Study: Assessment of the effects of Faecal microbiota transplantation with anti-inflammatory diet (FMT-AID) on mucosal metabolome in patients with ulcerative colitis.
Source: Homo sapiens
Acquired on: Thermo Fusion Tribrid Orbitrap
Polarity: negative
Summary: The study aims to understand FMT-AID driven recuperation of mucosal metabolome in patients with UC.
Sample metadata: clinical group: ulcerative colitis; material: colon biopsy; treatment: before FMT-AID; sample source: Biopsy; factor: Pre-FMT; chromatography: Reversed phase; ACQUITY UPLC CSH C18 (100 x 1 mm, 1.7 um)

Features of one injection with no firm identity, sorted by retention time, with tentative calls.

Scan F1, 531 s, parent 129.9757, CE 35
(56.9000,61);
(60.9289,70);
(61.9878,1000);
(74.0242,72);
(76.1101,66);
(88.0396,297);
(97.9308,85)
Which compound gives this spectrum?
No formula scored well. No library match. The spectrum may be mixed.

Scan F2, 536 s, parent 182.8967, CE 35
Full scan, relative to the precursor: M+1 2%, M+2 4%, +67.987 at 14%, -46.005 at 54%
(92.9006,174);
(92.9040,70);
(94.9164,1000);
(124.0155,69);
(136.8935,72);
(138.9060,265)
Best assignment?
Likely inorganic or metal-containing ion. Confidence 0.80.

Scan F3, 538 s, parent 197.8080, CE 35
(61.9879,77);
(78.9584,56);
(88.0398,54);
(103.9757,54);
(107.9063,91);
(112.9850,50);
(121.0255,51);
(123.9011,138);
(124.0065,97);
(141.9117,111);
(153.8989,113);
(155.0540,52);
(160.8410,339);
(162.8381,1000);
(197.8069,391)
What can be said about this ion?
Likely inorganic or metal-containing ion. This scan alone may not settle the call. Confidence 0.76. The spectrum may be mixed.

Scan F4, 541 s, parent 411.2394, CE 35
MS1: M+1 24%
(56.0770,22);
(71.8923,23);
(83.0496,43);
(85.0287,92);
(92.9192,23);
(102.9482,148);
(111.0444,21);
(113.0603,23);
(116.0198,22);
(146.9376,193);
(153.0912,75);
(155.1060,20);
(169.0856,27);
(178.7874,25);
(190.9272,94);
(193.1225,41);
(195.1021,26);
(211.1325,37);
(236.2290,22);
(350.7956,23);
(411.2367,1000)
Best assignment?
Tentative composition C22H35O7-.

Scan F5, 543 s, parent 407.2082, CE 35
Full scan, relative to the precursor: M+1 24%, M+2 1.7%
(102.9480,42);
(282.1248,42);
(297.1492,103) = C19H21O3-;
(331.1900,1000) = C20H27O4-;
(339.1985,63)
What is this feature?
The ion is C22H31O7-. Likely class: Steroids and steroid derivatives. This scan alone may not settle the call. Confidence 0.92.
Candidates for C21H30O5 [M+HCOO]-, with the chance of each: Hydrocortisone, CC12CCC(=O)C=C1CCC1C2C(O)CC2(C)C1CCC2(O)C(=O)CO, p=24%; CC12CCC(=O)C=C1C(O)CC1C2CCC2(C)C1CCC2(O)C(=O)CO, p=3%; CC12CCC(=O)C=C1CCC1C2CCC2(C)C(O)(C(=O)CO)CCC12O, p=3%; other, p=70%

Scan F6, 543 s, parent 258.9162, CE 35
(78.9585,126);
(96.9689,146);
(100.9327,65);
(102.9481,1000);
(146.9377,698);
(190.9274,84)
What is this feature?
Likely inorganic or metal-containing ion. Confidence 0.80. The spectrum may be mixed.

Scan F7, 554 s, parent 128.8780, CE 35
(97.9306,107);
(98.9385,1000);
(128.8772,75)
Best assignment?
Likely inorganic or metal-containing ion. Confidence 0.65. The spectrum may be mixed.

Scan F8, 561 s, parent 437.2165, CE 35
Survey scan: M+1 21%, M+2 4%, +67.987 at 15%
(78.9584,47);
(125.0964,73) = C8H13O-;
(148.8095,41);
(152.9948,139);
(169.0860,613) = C9H13O3-;
(177.0910,47) = C11H13O2-;
(191.0679,1000) = C9H12NaO3-;
(195.1015,248) = C11H15O3-;
(217.0834,455) = C11H14NaO3-;
(237.0734,62) = C10H14NaO5-;
(369.2267,324) = C20H33O6-;
(391.2096,93) = C20H32NaO6-;
(391.2837,65);
(437.2134,102) = C21H34NaO8- (precursor)
What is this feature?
Tentative composition C21H34NaO8-. Another ion of the same compound would help confirm this. Confidence 0.81.

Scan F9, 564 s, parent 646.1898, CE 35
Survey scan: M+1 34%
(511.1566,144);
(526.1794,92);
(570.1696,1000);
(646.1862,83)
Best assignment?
Candidate ion formulas, none certain: C29H32N3O14- (score 0.12, explains 100%). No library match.

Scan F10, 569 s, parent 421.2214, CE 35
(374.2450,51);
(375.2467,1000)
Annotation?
The ion is C21H34NaO7-. Another ion of the same compound would help confirm this. Some main peaks are unassigned, so the spectrum may be mixed. The spectrum may be mixed.

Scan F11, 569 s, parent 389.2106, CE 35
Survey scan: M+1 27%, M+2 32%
(62.9395,49);
(109.0649,130) = C7H9O-;
(113.0964,59) = C7H13O-;
(138.8897,99);
(146.9599,83);
(150.9153,44);
(163.1117,70) = C11H15O-;
(174.9549,88);
(189.1271,145) = C13H17O-;
(206.8970,60);
(207.1011,158) = C12H15O3-;
(209.1168,208) = C12H17O3-;
(233.1170,97);
(235.1328,268);
(255.0916,90);
(271.2051,303) = C19H27O-;
(273.2205,164) = C19H29O-;
(299.0807,52);
(315.1941,201);
(317.2108,1000) = C20H29O3-;
(333.2052,141);
(335.2209,339) = C20H31O4-;
(351.2153,72);
(353.2320,400) = C20H33O5-
Best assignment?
[M+Cl]- of C20H34O5; a weak lead is PGD1, CCCCCC(O)C=CC1C(=O)CC(O)C1CCCCCCC(=O)O or something close to it. Likely class: Fatty Acyls. Confidence 0.56.
Candidates for C20H34O5 [M+Cl]-, with the chance of each: alprostadil, CCCCCC(O)C=CC1C(O)CC(=O)C1CCCCCCC(=O)O, p=30%; PGD1, CCCCCC(O)C=CC1C(=O)CC(O)C1CCCCCCC(=O)O, p=9%; 13,14-dihydro-15-keto Prostaglandin E1, CCCCCC(=O)CCC1C(O)CC(=O)C1CCCCCCC(=O)O, p=6%; other, p=55%

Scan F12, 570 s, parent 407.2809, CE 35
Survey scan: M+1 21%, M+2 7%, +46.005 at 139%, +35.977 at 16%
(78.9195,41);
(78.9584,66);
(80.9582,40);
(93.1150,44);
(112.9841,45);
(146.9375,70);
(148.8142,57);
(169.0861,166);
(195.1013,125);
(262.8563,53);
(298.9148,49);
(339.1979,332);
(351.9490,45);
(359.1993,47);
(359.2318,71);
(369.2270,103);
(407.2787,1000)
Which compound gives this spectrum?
Tentative composition C24H39O5-.

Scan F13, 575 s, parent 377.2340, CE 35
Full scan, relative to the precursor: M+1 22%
(99.0080,97) = C4H3O3-;
(109.0651,60) = C7H9O-;
(123.0807,101) = C8H11O-;
(135.0807,117) = C9H11O-;
(149.0962,50) = C10H13O-;
(151.0389,74) = C8H7O3-;
(151.0756,107) = C9H11O2-;
(152.0834,468) = C9H12O2-•;
(154.9804,51);
(193.1222,110) = C12H17O2-;
(208.1455,94);
(209.1536,421) = C13H21O2-;
(215.1431,97) = C15H19O-;
(217.1582,79) = C15H21O-;
(220.1453,73);
(221.1537,203) = C14H21O2-;
(233.0085,70);
(235.1324,113) = C14H19O3-;
(236.1043,214) = C13H16O4-•;
(243.1747,55) = C17H23O-;
(252.0987,66);
(261.1483,170) = C16H21O3-;
(263.1639,76) = C16H23O3-;
(265.1797,71) = C16H25O3-;
(285.1452,132);
(287.1613,214);
(293.1743,69) = C17H25O4-;
(297.2208,354) = C21H29O-;
(309.1695,256) = C17H25O5-;
(313.1407,371);
(331.0428,224);
(331.1511,1000);
(341.2105,640) = C22H29O3-;
(359.0889,77);
(359.2213,161) = C22H31O4-;
(377.2284,191) = C22H33O5- (precursor)
Identity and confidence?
Ion C22H33O5-, likely [M-H]- of C22H34O5; structure open. Likely class: Fatty Acyls. Confidence 0.94.
Candidates for C22H34O5 [M-H]-, with the chance of each: CCCCCC(O)C=CC1C(=O)CC(O)C1CC=CCC=CCCC(=O)O (in silico), p=5%; 8-iso-16-cyclohexyl-tetranor Prostaglandin E2, O=C(O)CCCC=CCC1C(=O)CC(O)C1C=CC(O)CC1CCCCC1, p=3%; CCCCCC(O)C=CC1C(CC#CCCCC(=O)O)C(=O)C(C)(C)C1O, p=3%; CCCCCC(O)C=CC12CC3OC(CC3O1)C2CC=CCCCC(=O)O, p=3%; other, p=86%

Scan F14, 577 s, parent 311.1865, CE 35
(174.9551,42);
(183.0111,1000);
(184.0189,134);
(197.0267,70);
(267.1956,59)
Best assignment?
The ion is C17H27O5-. Another ion of the same compound would help confirm this. The spectrum may be mixed.

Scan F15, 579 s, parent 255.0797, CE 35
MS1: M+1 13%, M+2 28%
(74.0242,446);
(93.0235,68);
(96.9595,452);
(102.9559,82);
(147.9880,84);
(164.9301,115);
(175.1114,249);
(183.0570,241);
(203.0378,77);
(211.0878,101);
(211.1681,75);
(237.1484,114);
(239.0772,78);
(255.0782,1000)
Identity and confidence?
Losses from the precursor: CO2 to 211.0878. No formula scored well. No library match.

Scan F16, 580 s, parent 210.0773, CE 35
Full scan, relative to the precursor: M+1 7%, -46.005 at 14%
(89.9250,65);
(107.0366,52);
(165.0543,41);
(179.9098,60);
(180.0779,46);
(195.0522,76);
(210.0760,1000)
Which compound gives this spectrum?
Tentative composition C10H12NO4-.
